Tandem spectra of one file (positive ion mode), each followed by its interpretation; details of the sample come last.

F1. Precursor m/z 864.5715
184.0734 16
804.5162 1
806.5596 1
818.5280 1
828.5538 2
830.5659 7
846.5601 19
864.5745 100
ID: Peaks explained: 846.5601 C48H81NO9P+, 184.0734 C5H15NO4P+. Probably PC 40:7;O2, C48H82NO10P, as [M+H]+. (p = 0.73). Retention 272 s.

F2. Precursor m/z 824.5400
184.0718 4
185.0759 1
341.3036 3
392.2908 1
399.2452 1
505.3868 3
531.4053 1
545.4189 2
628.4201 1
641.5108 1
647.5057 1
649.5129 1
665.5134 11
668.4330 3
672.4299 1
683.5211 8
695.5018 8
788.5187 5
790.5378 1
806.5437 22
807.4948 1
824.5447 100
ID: Tentative composition C45H79NO10P+. A better scan would help confirm this. (p = 0.68). Retention 294 s.

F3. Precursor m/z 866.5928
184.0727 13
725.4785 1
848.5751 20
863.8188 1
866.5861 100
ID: Peaks explained: 848.5751 C48H83NO9P+, 184.0727 C5H15NO4P+. Probably PC 40:6;O2, C48H84NO10P, as [M+H]+. (p = 0.82). Retention 263 s.

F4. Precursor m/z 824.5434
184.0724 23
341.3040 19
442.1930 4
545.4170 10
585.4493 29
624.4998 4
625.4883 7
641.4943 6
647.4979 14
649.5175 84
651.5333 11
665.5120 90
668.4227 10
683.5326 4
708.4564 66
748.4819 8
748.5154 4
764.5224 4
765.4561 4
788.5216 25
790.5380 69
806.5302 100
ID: Main product ions: 806.5302 C45H77NO9P+, 708.4564 C39H67NO8P+. A weak lead: PE 40:6;O2, C45H78NO10P, [M+H]+. (p = 0.59). Retention 316 s.

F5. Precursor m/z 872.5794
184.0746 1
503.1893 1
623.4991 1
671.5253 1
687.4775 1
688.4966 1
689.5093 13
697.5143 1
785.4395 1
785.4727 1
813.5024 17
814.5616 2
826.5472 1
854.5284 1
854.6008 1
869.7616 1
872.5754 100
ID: Probably PC 40:6;O, C48H84NO9P, as [M+Na]+. (p = 0.80). Retention 307 s.

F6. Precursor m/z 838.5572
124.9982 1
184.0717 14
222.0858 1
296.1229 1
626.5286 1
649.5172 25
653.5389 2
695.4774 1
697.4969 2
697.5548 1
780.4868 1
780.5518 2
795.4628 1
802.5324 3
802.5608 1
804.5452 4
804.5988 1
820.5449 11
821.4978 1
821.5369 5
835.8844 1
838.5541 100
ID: Composition C46H81NO10P+; not identified further. Likely class: Glycerophospholipids. A better scan would help confirm this. (p = 0.93). Retention 316 s.

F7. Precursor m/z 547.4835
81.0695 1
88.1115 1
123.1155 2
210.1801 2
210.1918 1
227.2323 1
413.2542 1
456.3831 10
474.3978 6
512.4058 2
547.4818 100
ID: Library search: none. No confident formula. By mass alone: 88.1115 C5H14N+, 81.0695 C6H9+. Retention 297 s.

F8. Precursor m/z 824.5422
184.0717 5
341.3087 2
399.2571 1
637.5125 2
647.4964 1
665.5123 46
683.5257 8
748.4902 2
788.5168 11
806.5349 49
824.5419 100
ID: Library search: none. No confident formula. Neutral losses: H2O to 806.5349, C2H8NO4P to 683.5257. Retention 270 s.

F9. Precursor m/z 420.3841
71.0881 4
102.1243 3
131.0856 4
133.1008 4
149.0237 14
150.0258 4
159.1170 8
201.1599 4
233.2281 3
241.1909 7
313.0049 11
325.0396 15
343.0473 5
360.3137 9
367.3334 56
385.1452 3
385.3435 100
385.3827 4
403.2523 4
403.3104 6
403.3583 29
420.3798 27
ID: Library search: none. Ranked ion formulas (unconfirmed): C27H50NO2+ (score 0.86, explains 46%). Assuming C27H50NO2+: main product ions: 403.3583 C27H47O2+, 385.3435 C27H45O+, 367.3334 C27H43+. Neutral losses: NH3 to 403.3583. Retention 269 s.

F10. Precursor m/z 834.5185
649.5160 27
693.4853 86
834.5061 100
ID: Probably PS 38:4, C44H78NO10P, as [M+Na]+. Another ion of the same compound would help confirm this. (p = 0.73). Retention 316 s.

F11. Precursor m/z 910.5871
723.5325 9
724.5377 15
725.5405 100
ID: Tentative composition C51H86NNaO9P+. Retention 304 s.

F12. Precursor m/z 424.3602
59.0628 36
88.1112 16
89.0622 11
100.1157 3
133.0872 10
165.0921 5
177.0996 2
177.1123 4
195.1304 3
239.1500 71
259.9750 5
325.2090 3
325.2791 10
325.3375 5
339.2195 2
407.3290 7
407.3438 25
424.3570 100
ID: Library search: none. No confident formula. By mass alone: 165.0921 C10H13O2+, 88.1112 C5H14N+. Retention 320 s.

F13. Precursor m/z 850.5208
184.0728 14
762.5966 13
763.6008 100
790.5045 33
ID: Tentative composition C46H77NO11P+. Retention 439 s.

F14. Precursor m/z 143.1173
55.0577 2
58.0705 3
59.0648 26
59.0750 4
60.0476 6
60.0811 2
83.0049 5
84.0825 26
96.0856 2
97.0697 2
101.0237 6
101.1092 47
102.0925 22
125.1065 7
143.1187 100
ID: Tentative composition C7H15N2O+. Another ion of the same compound would help confirm this. Retention 320 s.

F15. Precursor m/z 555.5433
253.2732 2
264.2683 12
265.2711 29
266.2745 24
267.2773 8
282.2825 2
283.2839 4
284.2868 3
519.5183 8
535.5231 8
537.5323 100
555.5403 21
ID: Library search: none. Ranked ion formulas (unconfirmed): C34H71N2O3+ (score 0.95, explains 47%). If right, neutral C34H70N2O3, [M+H]+. Assuming C34H71N2O3+: assigned ions: 537.5323 C34H69N2O2+, 264.2683 C18H34N+. Neutral losses: H2O to 537.5323. Retention 428 s.

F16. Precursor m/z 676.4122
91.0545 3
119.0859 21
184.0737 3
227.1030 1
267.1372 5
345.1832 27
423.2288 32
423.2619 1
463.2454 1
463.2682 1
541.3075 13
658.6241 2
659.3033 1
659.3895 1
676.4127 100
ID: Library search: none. Ranked ion formulas (unconfirmed): C34H59N3NaO9+ (score 0.15, explains 89%). By mass alone: 119.0859 C9H11+, 91.0545 C7H7+. Retention 336 s.

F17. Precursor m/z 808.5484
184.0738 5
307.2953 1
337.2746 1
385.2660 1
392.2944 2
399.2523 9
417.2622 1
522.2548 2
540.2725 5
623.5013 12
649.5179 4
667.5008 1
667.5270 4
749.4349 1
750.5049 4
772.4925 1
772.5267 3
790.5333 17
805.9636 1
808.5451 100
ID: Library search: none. No confident formula. Neutral losses: 2 H2O to 772.5267, C2H8NO4P to 667.5270. Retention 288 s.

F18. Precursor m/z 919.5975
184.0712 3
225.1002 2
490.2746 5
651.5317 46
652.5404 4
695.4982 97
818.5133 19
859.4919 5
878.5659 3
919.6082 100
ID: Tentative composition C54H84N2O8P+. Another ion of the same compound would help confirm this. Retention 342 s.

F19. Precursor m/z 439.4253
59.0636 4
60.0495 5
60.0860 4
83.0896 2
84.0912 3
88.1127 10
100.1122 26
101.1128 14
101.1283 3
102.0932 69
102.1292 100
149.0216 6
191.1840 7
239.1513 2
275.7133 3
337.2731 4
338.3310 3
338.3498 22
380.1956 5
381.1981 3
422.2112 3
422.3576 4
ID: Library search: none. No confident formula. By mass alone: 100.1122 C6H14N+, 88.1127 C5H14N+. Retention 272 s.

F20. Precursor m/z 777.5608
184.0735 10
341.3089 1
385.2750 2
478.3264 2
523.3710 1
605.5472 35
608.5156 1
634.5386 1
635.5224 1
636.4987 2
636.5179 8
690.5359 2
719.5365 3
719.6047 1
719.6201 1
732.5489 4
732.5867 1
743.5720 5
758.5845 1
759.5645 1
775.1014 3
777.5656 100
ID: Main product ions: 605.5472 C39H73O4+, 385.2750 C25H37O3+. Likely formula C42H81O10P ([M+H]+, ion C42H82O10P+). Likely class: Glycerophospholipids. (p = 0.76). Retention 380 s.

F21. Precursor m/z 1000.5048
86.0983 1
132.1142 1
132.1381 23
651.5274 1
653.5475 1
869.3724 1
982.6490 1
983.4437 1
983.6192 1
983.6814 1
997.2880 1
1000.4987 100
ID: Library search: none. No confident formula. By mass alone: 132.1381 C7H18NO+, 132.1142 C5H14N3O+. Retention 355 s.

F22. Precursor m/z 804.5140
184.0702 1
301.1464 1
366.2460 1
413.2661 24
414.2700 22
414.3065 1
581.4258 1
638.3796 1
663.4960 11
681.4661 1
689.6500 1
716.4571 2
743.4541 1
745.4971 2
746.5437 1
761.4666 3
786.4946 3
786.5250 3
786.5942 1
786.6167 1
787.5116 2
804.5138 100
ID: Tentative composition C43H76NNaO9P+. Retention 303 s.

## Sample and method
Organism: Mus musculus
Study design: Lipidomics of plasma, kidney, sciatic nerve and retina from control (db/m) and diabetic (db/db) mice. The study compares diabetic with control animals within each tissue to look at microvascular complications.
Material: retina
Health: diabetic
Genotype: db/db
Enos background: +/+
Data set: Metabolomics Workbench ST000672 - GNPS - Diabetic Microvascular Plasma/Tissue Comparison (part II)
